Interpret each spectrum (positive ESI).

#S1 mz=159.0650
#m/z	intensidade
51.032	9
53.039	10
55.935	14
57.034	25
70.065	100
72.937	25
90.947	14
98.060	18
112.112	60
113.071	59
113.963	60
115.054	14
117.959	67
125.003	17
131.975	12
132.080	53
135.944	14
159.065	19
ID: Low-mass fragments fit 113.071 C5H9N2O+, 98.060 C5H8NO+, 57.034 C3H5O+, 53.039 C4H5+. RT 0.5 min.

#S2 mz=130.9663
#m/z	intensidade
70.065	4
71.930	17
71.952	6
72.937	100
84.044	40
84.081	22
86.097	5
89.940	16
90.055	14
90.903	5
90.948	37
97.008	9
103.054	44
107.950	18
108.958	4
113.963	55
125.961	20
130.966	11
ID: Likely iron adduct ion: FeC2H5NO2+. RT 0.5 min.

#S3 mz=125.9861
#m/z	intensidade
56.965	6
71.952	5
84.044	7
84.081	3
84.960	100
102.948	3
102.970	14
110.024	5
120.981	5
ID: Likely calcium adduct ion: CaC3H4NO2+. RT 0.5 min.

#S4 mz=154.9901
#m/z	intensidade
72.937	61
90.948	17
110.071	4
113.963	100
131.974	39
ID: Likely inorganic or metal-containing ion. RT 0.6 min.

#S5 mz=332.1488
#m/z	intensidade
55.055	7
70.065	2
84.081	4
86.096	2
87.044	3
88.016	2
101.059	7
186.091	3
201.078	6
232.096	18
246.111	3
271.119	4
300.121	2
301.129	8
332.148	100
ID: Tentative composition C18H22NO5+. This scan alone may not settle the call. RT 0.6 min.
Peak formulas, by exact mass: 55.055 = C4H7+; 70.065 = C4H8N+; 84.081 = C5H10N+; 86.096 = C5H12N+; 87.044 = C4H7O2+; 101.059 = C5H9O2+; 186.091 = C12H12NO+; 201.078 = C12H11NO2+•; 232.096 = C13H14NO3+; 271.119 = C16H17NO3+•; 301.129 = C17H19NO4+•; 332.148 = C18H22NO5+ precursor
Chance of each structure for C18H21NO5 [M+H]+: Undulatine, COc1c2c(cc3c1OCO3)C13CCN(C2)C1CC(OC)C1OC13: 0.24; something else: 0.76

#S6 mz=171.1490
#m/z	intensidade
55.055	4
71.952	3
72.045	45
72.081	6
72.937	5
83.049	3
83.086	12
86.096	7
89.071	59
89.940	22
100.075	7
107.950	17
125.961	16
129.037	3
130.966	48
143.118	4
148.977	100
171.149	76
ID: Tentative composition C9H19N2O+. RT 0.6 min.

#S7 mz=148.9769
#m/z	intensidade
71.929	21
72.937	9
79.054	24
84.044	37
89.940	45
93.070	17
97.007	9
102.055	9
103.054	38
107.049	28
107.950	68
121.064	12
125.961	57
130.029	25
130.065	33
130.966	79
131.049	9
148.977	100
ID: Likely iron adduct ion: FeC2H7NO3+. RT 0.6 min.

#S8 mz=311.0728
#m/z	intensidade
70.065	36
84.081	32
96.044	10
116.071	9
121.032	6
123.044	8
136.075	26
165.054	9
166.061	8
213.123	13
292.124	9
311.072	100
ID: Ranked ion formulas (unconfirmed): C10H19N2O5S2+, score 0.32. Low-mass fragments fit 136.075 C8H10NO+, 123.044 C7H7O2+, 96.044 C5H6NO+, 84.081 C5H10N+, 70.065 C4H8N+. Possible markers: 136.075 (tyrosine immonium), 84.081 (lysine or pipecolate immonium), 70.065 (proline immonium). RT 0.6 min.

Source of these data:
Sample origin: Rattus
MS platform: Q Exactive
Study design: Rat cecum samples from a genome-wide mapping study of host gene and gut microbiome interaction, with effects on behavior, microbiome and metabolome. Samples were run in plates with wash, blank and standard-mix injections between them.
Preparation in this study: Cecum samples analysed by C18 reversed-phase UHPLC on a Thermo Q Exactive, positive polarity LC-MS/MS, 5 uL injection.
Material: cecum
Method: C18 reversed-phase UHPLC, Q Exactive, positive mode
Title: SEED - Rat Cecum
